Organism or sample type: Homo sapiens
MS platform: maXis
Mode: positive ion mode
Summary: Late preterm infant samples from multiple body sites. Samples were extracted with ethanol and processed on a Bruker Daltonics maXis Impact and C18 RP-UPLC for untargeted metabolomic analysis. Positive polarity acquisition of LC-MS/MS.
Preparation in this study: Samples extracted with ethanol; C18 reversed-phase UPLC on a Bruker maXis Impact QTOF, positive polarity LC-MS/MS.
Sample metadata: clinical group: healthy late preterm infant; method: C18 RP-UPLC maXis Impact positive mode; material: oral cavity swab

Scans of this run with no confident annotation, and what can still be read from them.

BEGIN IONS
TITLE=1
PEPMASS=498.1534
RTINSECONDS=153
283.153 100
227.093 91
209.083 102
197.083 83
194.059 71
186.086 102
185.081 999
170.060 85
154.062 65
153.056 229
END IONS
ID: Best ion formula, uncertain: C19H29N3NaO9S+. Another ion of the same compound would help confirm this.

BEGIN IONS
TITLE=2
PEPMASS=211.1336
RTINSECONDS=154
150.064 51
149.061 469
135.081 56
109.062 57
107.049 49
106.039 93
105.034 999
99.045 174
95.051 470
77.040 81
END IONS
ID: C12H19O3+; most likely C12H18O3 as [M+H]+. No structure assigned.

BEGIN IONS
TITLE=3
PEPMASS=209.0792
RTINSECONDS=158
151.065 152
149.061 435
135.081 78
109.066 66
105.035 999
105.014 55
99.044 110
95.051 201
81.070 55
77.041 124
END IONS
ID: C11H13O4+; most likely C11H12O4 as [M+H]+. No structure assigned. This scan alone may not settle the call.

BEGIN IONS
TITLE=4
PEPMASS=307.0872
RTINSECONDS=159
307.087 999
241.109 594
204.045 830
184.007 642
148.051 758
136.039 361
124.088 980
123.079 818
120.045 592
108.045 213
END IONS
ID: [M+H]+ of C13H14N4O3S, probably Cc1cc(C)nc(NS(=O)(=O)c2ccc(NC=O)cc2)n1. Class: Benzene and substituted derivatives.
Ranked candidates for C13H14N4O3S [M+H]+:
  Cc1cc(C)nc(NS(=O)(=O)c2ccc(NC=O)cc2)n1 (0.72)
  none of these (0.28)

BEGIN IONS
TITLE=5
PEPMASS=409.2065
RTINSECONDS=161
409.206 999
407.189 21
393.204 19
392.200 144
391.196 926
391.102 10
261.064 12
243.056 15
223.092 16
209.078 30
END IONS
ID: Precursor loses H2O to 391.196. Tentative formulas, best first: C23H26FN4O2+ (score 0.63, explains 85%). Top candidate: [M+H]+ of C23H25FN4O2.

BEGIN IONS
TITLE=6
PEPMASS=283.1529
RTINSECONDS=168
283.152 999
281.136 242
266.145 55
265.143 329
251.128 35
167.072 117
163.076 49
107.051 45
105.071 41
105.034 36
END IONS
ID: Precursor loses H2O to 265.143, CH4O to 251.128. Best ion formula, uncertain: C15H23O5+. This scan alone may not settle the call.

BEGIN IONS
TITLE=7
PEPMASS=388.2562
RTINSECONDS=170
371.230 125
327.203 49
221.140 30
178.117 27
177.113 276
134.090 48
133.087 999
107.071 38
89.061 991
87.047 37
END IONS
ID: Precursor loses NH3 to 371.230. [M+NH4]+ of C16H34O9, probably Octaethylene glycol, OCCOCCOCCOCCOCCOCCOCCOCCO. Class: Organooxygen compounds.
Ranked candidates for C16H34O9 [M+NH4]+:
  Octaethylene glycol, OCCOCCOCCOCCOCCOCCOCCOCCO (0.89)
  none of these (0.11)

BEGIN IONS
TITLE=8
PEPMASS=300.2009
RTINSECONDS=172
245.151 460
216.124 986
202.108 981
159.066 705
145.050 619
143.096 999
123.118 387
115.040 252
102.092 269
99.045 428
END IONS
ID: No confident match or formula.

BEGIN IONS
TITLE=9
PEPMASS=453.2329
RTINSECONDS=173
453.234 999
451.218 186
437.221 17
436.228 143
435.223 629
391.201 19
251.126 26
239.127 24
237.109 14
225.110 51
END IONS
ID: Precursor loses H2O to 435.223. C19H34N4NaO7+; most likely C19H34N4O7 as [M+Na]+. No structure assigned. Another ion of the same compound would help confirm this.

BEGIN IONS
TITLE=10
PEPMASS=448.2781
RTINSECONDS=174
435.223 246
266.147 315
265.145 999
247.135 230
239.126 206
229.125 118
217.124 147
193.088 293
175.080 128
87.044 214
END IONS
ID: Best ion formula, uncertain: C19H38N5O7+. Another ion of the same compound would help confirm this.

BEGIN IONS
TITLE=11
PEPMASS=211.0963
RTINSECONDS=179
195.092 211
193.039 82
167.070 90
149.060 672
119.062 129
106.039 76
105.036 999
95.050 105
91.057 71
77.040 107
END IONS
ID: C11H15O4+; most likely C11H14O4 as [M+H]+. No structure assigned.
Ranked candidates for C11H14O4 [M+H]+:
  2-(2-Hydroxyethoxy)ethyl benzoate, O=C(OCCOCCO)c1ccccc1 (0.39)
  2-(methoxymethoxy)ethyl benzoate, COCOCCOC(=O)c1ccccc1 (0.21)
  [(3R)-3,4-dihydroxybutyl] benzoate, O=C(OCCC(O)CO)c1ccccc1 (0.03)
  none of these (0.37)

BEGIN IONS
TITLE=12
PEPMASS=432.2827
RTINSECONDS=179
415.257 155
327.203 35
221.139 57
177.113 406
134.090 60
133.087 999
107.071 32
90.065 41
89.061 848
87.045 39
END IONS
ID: Precursor loses NH3 to 415.257. [M+NH4]+ of C18H38O10, probably Nonaethylene glycol, OCCOCCOCCOCCOCCOCCOCCOCCOCCO. Class: Organooxygen compounds.
Ranked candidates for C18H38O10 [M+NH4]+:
  Nonaethylene glycol, OCCOCCOCCOCCOCCOCCOCCOCCOCCO (0.87)
  none of these (0.13)

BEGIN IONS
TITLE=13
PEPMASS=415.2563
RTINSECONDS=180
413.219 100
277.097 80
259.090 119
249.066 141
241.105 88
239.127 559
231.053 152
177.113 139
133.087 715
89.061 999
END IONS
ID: [M+H]+ of C18H38O10, probably Nonaethylene glycol, OCCOCCOCCOCCOCCOCCOCCOCCOCCO. Class: Organooxygen compounds.
Ranked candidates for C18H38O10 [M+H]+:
  Nonaethylene glycol, OCCOCCOCCOCCOCCOCCOCCOCCOCCO (0.72)
  none of these (0.28)

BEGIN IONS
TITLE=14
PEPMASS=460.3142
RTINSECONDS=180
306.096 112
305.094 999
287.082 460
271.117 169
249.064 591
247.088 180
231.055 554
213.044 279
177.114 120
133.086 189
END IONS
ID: Best ion formula, uncertain: C20H46NO10+. This scan alone may not settle the call. Much of the strong signal is not assigned to this ion.

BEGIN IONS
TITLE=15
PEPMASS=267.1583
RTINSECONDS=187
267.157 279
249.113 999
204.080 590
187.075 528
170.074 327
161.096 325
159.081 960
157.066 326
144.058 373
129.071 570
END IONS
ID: Best ion formula, uncertain: C15H23O4+. This scan alone may not settle the call.
